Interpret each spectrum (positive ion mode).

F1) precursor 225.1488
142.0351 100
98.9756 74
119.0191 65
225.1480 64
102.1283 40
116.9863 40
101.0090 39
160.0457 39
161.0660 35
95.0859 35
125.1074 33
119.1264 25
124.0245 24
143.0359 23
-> By mass alone: 102.1283 C6H16N+, 95.0859 C7H11+. The spectrum may be mixed. Elutes at 2.9 min. Collision energy 30.

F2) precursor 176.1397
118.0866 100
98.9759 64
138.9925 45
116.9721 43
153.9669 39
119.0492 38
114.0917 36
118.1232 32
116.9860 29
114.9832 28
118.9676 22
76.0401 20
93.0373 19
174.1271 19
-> By mass alone: 118.1232 C6H16NO+, 118.0866 C5H12NO2+, 114.0917 C6H12NO+. The spectrum may be mixed. Elutes at 2.7 min. Collision energy 30.

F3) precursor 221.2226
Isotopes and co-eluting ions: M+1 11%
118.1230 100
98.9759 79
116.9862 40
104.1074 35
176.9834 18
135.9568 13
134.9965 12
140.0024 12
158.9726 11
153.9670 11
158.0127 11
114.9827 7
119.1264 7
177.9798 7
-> By mass alone: 118.1230 C6H16NO+, 104.1074 C5H14NO+. Commonly read as 104.1074 (choline), though other structures fit. Elutes at 2.7 min. Collision energy 30.

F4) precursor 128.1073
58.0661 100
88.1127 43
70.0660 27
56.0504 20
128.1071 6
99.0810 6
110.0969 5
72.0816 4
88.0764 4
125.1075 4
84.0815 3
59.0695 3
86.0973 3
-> Likely formula C7H13NO ([M+H]+, ion C7H14NO+). (p = 0.86) The spectrum may be mixed. Elutes at 2.8 min. Collision energy 30.
Fragment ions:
  m/z 128.1071 C7H14NO+ precursor
  m/z 110.0969 C7H12N+ (H2O lost)
  m/z 99.0810 C6H11O+ (CH3N lost)
  m/z 72.0816 C4H10N+ (C3H4O lost)
  m/z 70.0660 C4H8N+ (C3H6O lost)
  m/z 58.0661 C3H8N+ (C4H6O lost)
  m/z 56.0504 C3H6N+ (C4H8O lost)

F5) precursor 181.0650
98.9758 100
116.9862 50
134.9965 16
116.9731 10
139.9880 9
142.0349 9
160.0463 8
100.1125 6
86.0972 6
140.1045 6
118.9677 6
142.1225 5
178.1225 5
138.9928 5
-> By mass alone: 86.0972 C5H12N+. The spectrum may be mixed. Elutes at 2.9 min. Collision energy 30.

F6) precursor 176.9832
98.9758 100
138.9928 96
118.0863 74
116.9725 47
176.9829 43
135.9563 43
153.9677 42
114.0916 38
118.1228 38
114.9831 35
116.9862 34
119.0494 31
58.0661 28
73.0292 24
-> Unassigned. The spectrum may be mixed. Elutes at 2.9 min. Collision energy 30.

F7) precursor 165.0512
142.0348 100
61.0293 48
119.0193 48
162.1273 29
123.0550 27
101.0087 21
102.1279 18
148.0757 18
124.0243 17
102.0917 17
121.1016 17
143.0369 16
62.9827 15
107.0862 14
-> Likely magnesium adduct ion: MgC6H9N2O2+. This scan alone may not settle the call. (p = 0.92) The spectrum may be mixed. Elutes at 2.9 min. Collision energy 30.

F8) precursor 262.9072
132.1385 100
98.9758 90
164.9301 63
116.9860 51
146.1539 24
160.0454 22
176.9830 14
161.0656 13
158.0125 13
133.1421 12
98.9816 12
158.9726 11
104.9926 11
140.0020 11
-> Neutral losses: H3PO4 to 164.9301. The spectrum may be mixed. Elutes at 2.8 min. Collision energy 30.

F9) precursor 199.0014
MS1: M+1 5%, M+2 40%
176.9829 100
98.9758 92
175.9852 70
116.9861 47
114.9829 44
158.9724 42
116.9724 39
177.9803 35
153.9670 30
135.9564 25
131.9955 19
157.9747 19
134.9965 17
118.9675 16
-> Likely inorganic or metal-containing ion. (p = 0.80). Elutes at 3.0 min. Collision energy 30.

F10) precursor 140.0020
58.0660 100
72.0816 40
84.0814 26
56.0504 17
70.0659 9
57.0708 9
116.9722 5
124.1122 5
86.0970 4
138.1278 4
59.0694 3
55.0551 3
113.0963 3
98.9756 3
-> Not annotated. The spectrum may be mixed. Elutes at 2.8 min. Collision energy 30.

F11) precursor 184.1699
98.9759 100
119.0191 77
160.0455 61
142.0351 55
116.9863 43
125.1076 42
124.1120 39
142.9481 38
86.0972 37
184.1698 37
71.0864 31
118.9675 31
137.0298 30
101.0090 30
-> Ion formula probably C11H22NO+. The call may need more than this one scan. Much of the strong signal is not assigned to this ion. The spectrum may be mixed. Elutes at 2.9 min. Collision energy 30.

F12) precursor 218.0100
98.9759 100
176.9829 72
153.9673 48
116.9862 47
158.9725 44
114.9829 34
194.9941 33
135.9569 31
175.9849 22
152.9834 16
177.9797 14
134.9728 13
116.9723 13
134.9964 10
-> Likely inorganic or metal-containing ion. (p = 0.80) The spectrum may be mixed. Elutes at 2.8 min. Collision energy 30.

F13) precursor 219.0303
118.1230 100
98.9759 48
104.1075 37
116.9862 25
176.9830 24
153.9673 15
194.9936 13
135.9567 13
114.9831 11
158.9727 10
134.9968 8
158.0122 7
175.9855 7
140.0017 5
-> No annotation. The spectrum may be mixed. Elutes at 2.9 min. Collision energy 30.

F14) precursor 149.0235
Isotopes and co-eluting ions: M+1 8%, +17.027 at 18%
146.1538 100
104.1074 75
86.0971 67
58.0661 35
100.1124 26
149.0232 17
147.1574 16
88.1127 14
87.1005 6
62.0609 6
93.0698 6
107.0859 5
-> Not annotated. Elutes at 2.8 min. Collision energy 30.

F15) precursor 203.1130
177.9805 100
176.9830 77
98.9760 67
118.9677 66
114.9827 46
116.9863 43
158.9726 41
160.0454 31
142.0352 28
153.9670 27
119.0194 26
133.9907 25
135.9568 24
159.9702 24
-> No confident match or formula. The spectrum may be mixed. Elutes at 2.9 min. Collision energy 30.

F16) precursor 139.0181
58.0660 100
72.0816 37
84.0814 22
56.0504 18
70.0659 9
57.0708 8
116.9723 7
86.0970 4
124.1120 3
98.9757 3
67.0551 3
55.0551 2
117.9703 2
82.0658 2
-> No confident match or formula. The spectrum may be mixed. Elutes at 2.7 min. Collision energy 30.

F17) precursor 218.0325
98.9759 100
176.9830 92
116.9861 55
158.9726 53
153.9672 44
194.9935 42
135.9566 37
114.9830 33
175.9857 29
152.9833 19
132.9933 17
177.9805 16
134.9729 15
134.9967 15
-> Likely inorganic or metal-containing ion. (p = 0.80) The spectrum may be mixed. Elutes at 2.8 min. Collision energy 30.

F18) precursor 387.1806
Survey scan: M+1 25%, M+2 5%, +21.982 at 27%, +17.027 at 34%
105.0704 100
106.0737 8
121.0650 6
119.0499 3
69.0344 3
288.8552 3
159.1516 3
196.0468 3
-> [M+H]+ of C22H26O6; best candidate, uncertain: Cc1ccc(C2OC3COC(c4ccc(C)cc4)OC3C(C(O)CO)O2)cc1. (p = 0.51). Elutes at 2.7 min. Collision energy 30.
Structure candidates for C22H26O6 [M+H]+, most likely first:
  Cc1ccc(C2OC3COC(c4ccc(C)cc4)OC3C(C(O)CO)O2)cc1 (51%)
  Cc1ccc(C2OCC(C3OC(c4ccc(C)cc4)OC3C(O)CO)O2)cc1 (5%)
  Cc1ccc(C2OCC(C(O)C(O)C3COC(c4ccc(C)cc4)O3)O2)cc1 (4%)
  none of these (40%)
Fragment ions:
  m/z 121.0650 C8H9O+
  m/z 105.0704 C8H9+

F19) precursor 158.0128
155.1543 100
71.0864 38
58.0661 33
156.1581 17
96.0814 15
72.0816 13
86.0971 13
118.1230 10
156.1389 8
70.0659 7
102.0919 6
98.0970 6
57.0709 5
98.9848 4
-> Not annotated. The spectrum may be mixed. Elutes at 2.9 min. Collision energy 30.

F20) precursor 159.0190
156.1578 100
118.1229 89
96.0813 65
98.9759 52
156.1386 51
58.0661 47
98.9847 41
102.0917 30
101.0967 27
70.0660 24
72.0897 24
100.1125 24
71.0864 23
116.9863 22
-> Unknown. The spectrum may be mixed. Elutes at 3.0 min. Collision energy 30.

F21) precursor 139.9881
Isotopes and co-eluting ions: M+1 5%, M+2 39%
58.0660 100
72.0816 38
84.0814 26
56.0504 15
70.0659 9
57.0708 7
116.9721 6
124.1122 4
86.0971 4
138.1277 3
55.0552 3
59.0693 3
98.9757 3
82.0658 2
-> No confident match or formula. Elutes at 2.8 min. Collision energy 30.

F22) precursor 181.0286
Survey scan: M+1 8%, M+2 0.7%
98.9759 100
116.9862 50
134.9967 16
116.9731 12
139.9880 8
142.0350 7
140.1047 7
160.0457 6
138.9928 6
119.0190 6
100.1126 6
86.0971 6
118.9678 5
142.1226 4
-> Likely calcium adduct ion: CaC6H9N2O2+. (p = 0.68). Elutes at 2.9 min. Collision energy 30.

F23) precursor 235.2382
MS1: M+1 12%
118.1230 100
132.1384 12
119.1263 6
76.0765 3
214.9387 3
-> Ion formula probably C12H31N2O2+. The call may need more than this one scan. (p = 0.67). Elutes at 2.9 min. Collision energy 30.
Fragment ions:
  m/z 132.1384 C7H18NO+
  m/z 118.1230 C6H16NO+

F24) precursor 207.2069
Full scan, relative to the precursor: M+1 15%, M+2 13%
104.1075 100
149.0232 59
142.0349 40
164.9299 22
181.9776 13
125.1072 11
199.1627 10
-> Ion formula probably C10H27N2O2+. Much of the strong signal is not assigned to this ion. Elutes at 2.9 min. Collision energy 30.

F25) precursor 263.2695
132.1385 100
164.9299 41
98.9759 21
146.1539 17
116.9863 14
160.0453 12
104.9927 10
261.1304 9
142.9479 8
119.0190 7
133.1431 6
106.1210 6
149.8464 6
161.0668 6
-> Ion formula probably C14H35N2O2+. (p = 0.64) The spectrum may be mixed. Elutes at 2.8 min. Collision energy 30.
Fragment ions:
  m/z 146.1539 C8H20NO+
  m/z 132.1385 C7H18NO+

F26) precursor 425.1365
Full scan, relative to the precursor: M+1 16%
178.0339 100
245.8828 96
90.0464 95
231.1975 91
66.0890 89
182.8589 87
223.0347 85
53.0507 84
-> Composition C22H26KO6+; not identified further. This ion alone may not settle the call. Much of the strong signal is not assigned to this ion. Elutes at 2.7 min. Collision energy 30.

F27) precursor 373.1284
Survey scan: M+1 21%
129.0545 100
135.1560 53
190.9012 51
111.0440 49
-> Ion formula probably C20H21O7+. (p = 0.72). Elutes at 2.7 min. Collision energy 30.
Structure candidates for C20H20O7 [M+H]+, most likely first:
  CC1OC(O)C(O)C(OC(=O)c2ccccc2)C1OC(=O)c1ccccc1 (4%)
  O=C(OCC1OC(COC(=O)c2ccccc2)C(O)C1O)c1ccccc1 (4%)
  COC1OC(COC(=O)c2ccccc2)C(OC(=O)c2ccccc2)C1O (in silico) (4%)
  none of these (88%)
Fragment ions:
  m/z 129.0545 C6H9O3+
  m/z 111.0440 C6H7O2+

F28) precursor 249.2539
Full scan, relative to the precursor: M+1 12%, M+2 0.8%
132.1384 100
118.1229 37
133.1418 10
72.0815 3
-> By mass alone: 132.1384 C7H18NO+, 118.1229 C6H16NO+. Elutes at 2.7 min. Collision energy 30.

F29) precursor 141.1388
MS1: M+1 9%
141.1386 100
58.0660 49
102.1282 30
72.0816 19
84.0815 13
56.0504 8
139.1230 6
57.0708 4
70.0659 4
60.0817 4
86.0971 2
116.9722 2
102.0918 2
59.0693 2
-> Likely formula C8H16N2 ([M+H]+, ion C8H17N2+). (p = 0.72). Elutes at 2.9 min. Collision energy 30.
Fragment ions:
  m/z 141.1386 C8H17N2+ precursor
  m/z 102.1282 C6H16N+ (C2HN lost)
  m/z 86.0971 C5H12N+ (C3H5N lost)
  m/z 84.0815 C5H10N+ (C3H7N lost)
  m/z 72.0816 C4H10N+ (C4H7N lost)
  m/z 70.0659 C4H8N+ (C4H9N lost)
  m/z 60.0817 C3H10N+ (C5H7N lost)
  m/z 58.0660 C3H8N+ (C5H9N lost)
  m/z 57.0708 C4H9+ (C4H8N2 lost)
  m/z 56.0504 C3H6N+ (C5H11N lost)

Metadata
Source: Homo sapiens
Instrument: Thermo Q Exactive Orbitrap
Sample: strain: mobilized peripheral blood CD34+ cells; material: cultured cells; chromatography: Reversed phase; ACQUITY UPLC HSS T3 (150 x 2.1mm,1.8um); group: mPB-CD34+
Project: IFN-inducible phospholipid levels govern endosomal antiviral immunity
